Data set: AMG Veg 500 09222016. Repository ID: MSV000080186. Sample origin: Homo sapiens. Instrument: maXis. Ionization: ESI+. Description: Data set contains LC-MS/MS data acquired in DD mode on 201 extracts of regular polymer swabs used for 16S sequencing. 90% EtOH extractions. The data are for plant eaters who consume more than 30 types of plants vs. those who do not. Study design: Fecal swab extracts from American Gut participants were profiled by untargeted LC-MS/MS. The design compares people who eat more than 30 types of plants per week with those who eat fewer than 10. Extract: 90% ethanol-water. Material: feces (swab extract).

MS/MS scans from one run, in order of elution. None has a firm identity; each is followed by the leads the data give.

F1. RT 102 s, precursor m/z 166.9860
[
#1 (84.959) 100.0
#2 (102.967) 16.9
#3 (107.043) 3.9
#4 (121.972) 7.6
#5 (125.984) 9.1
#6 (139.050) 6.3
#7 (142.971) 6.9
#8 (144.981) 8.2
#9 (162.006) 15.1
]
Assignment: Reads as inorganic or metal-containing ion. Confidence 0.65.

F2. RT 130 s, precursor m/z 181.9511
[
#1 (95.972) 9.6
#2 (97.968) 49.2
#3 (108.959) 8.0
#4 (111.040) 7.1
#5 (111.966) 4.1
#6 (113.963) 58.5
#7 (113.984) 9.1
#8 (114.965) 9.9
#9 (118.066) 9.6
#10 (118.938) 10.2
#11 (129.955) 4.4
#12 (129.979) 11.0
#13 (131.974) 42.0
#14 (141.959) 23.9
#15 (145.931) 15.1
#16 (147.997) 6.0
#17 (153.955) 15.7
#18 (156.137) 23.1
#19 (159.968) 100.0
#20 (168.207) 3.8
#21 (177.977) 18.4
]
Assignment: Reads as inorganic or metal-containing ion. Confidence 0.80.

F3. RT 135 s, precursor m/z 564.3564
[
#1 (89.058) 77.8
#2 (131.070) 10.0 [C6H11O3+]
#3 (133.086) 100.0 [C6H13O3+ from *CCOCCOCCO]
#4 (177.112) 78.0 [C8H17O4+ from *CCOCCOCCOCCO]
#5 (205.016) 5.1
#6 (221.137) 32.2
#7 (235.128) 8.2
#8 (249.175) 5.7
#9 (307.195) 5.4
#10 (327.213) 6.6
#11 (333.129) 6.2
#12 (353.210) 4.6
#13 (366.025) 6.5
#14 (418.969) 4.9
#15 (447.145) 5.7
#16 (459.280) 13.2 [C20H43O11+ from *OCCOCCOCCOCCOCCOCCOCCOCCOCCOCCO]
#17 (495.448) 4.6
#18 (503.303) 17.5
#19 (529.305) 4.8
#20 (547.331) 82.2 [C24H51O13+ (NH3 lost)]
#21 (548.335) 25.9
#22 (564.360) 31.5 [precursor]
]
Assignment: [M+NH4]+ of C24H50O13, probably dodecaethylene glycol, OCCOCCOCCOCCOCCOCCOCCOCCOCCOCCOCCOCCO. This scan alone may not settle the call. Confidence 0.74.
Chance of each structure for C24H50O13 [M+NH4]+: dodecaethylene glycol, OCCOCCOCCOCCOCCOCCOCCOCCOCCOCCOCCOCCO (0.74) | other (0.26)

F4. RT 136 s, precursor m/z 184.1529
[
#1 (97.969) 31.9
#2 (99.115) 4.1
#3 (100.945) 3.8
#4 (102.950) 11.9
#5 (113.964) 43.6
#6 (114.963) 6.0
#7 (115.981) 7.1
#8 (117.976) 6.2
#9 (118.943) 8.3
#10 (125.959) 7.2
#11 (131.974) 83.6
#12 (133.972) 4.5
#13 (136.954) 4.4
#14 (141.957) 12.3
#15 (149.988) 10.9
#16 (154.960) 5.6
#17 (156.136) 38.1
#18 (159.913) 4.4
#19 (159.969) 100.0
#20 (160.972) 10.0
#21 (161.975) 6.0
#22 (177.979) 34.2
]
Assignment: Reads as inorganic or metal-containing ion. Confidence 0.80.

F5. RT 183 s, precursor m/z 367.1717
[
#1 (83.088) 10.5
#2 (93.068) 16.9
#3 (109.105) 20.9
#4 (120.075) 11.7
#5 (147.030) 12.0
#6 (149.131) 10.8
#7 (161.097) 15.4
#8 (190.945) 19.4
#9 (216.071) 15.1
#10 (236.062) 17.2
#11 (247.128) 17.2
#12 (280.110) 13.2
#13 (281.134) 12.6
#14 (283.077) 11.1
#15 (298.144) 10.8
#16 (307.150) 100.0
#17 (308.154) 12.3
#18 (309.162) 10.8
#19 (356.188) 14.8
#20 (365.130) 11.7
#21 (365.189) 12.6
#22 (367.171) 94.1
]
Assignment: Best ion formula, uncertain: C17H28NaO7+. This scan alone may not settle the call.

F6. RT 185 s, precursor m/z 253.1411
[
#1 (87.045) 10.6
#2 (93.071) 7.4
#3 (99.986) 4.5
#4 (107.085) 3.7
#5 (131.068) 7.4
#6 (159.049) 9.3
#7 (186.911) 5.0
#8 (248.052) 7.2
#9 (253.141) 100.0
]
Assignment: Best ion formula, uncertain: C12H22NaO4+. This ion alone may not settle the call.

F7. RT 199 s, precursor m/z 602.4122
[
#1 (89.060) 5.6 [C4H9O2+]
#2 (133.085) 7.9 [C6H13O3+]
#3 (171.138) 100.0 [C10H19O2+]
#4 (172.141) 9.6
#5 (177.111) 4.4 [C8H17O4+]
#6 (585.384) 8.2 [C28H57O12+ (NH3 lost)]
#7 (602.413) 10.8 [precursor]
]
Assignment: Tentatively CCCCCCCC(=O)OCCOCCOCCOCCOCCOCCOCCOCCOCCOCCO (C28H56O12, [M+NH4]+). Confidence 0.59.
Chance of each structure for C28H56O12 [M+NH4]+: CCCCCCCC(=O)OCCOCCOCCOCCOCCOCCOCCOCCOCCOCCO (0.59) | CCCCC(CC)C(=O)OCCOCCOCCOCCOCCOCCOCCOCCOCCOCCO (0.19) | other (0.22)

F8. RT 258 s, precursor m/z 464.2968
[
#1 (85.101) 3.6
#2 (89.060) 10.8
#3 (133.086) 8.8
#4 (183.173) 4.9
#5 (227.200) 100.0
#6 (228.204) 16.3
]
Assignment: By mass alone: 133.086 C6H13O3+, 89.060 C4H9O2+. Formula: undetermined. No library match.

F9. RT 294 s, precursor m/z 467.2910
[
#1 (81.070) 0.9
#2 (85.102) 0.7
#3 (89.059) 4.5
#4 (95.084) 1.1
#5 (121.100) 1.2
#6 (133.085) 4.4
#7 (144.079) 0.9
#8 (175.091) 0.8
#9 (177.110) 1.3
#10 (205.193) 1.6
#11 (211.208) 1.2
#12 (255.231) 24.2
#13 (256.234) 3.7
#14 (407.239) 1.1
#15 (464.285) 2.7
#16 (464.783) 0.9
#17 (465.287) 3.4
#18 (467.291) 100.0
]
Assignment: By mass alone: 121.100 C9H13+, 89.059 C4H9O2+. Formula: undetermined. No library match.

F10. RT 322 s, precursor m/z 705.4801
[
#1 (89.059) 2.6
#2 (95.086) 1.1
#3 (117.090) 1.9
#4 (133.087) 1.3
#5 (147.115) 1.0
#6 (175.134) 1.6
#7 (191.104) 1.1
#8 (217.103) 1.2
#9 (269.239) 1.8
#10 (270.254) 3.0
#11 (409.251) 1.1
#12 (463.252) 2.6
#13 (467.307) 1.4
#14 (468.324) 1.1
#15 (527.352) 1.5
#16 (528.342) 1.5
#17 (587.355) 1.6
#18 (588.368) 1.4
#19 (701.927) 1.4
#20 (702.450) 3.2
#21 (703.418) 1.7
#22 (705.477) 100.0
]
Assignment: By mass alone: 95.086 C7H11+, 89.059 C4H9O2+. Formula: undetermined. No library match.

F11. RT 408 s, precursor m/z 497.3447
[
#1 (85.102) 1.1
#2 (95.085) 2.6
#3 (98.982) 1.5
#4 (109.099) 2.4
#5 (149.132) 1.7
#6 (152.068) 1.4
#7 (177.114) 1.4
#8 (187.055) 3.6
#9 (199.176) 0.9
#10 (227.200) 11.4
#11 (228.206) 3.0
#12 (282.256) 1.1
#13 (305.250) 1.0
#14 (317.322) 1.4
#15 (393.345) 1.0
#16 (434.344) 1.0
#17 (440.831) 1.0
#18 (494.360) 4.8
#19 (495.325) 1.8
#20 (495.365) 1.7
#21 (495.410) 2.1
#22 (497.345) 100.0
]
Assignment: By mass alone: 149.132 C11H17+, 95.085 C7H11+. Formula: undetermined. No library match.

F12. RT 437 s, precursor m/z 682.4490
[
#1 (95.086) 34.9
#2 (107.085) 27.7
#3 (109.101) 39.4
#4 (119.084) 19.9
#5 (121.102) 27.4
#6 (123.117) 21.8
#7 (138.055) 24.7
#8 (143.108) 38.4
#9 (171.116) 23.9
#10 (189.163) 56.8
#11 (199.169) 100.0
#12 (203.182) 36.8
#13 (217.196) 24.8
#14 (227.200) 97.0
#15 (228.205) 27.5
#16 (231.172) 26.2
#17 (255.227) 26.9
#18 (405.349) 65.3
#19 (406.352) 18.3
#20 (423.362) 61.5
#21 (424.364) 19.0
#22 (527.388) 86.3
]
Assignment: By mass alone: 138.055 C7H8NO2+, 123.117 C9H15+, 121.102 C9H13+, 109.101 C8H13+, 107.085 C8H11+, 95.086 C7H11+. Formula: undetermined. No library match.

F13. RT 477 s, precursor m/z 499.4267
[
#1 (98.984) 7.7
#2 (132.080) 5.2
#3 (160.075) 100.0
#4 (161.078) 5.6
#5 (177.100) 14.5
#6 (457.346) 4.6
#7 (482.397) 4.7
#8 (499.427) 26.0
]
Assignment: Tentative formulas, best first: C32H55N2O2+ 0.91. The first would be C32H54N2O2 as [M+H]+. Under C32H55N2O2+: assigned ions: 482.397 C32H52NO2+, 160.075 C10H10NO+, 132.080 C9H10N+. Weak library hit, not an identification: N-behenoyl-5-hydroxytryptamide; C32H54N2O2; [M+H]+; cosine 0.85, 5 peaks.

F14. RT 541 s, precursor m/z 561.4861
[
#1 (81.070) 25.5 [C6H9+]
#2 (83.086) 10.7 [C6H11+]
#3 (95.086) 34.6 [C7H11+]
#4 (97.101) 7.6 [C7H13+]
#5 (109.101) 24.8 [C8H13+]
#6 (123.115) 22.5
#7 (133.101) 5.7 [C10H13+]
#8 (135.118) 7.9
#9 (137.130) 9.8
#10 (147.114) 7.3
#11 (149.131) 8.5
#12 (161.130) 7.1
#13 (209.154) 6.0 [C13H21O2+]
#14 (223.172) 7.0
#15 (247.240) 6.0
#16 (261.220) 14.4 [C18H29O+]
#17 (264.269) 31.6
#18 (265.254) 10.3
#19 (279.231) 100.0 [C18H31O2+]
#20 (280.236) 21.9
#21 (282.279) 9.4
#22 (546.523) 16.5
]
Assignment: Best ion formula, uncertain: C36H65O4+. Confidence 0.78.

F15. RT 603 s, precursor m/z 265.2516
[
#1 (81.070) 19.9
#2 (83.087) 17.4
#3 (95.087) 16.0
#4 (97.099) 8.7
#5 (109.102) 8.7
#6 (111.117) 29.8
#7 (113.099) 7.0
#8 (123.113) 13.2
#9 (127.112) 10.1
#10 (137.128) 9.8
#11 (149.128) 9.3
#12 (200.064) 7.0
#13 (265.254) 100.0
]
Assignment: By mass alone: 127.112 C8H15O+, 111.117 C8H15+, 81.070 C6H9+. Formula: undetermined. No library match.

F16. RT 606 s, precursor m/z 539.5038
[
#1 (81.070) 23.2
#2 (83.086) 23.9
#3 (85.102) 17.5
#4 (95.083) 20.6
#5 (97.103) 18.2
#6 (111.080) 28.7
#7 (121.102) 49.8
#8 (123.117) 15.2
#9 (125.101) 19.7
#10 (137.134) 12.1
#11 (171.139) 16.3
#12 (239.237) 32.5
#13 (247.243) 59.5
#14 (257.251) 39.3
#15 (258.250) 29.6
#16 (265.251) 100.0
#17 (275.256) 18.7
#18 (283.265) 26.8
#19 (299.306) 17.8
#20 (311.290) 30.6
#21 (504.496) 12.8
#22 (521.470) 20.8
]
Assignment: Composition C34H67O4+; not identified further. This scan alone may not settle the call.

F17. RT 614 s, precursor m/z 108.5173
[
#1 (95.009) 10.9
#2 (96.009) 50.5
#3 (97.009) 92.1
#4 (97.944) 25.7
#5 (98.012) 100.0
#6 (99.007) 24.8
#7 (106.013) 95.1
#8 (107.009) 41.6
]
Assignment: Formula: undetermined. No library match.

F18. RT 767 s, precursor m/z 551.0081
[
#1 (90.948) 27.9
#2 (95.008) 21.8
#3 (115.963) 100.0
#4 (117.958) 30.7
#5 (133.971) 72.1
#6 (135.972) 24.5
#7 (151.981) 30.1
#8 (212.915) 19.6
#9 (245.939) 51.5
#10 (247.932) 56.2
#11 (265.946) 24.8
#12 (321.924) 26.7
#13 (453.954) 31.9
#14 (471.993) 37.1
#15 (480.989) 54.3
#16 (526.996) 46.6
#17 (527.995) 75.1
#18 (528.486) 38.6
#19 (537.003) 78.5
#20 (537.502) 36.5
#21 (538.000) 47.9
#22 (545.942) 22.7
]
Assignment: Reads as inorganic or metal-containing ion. Confidence 0.65.
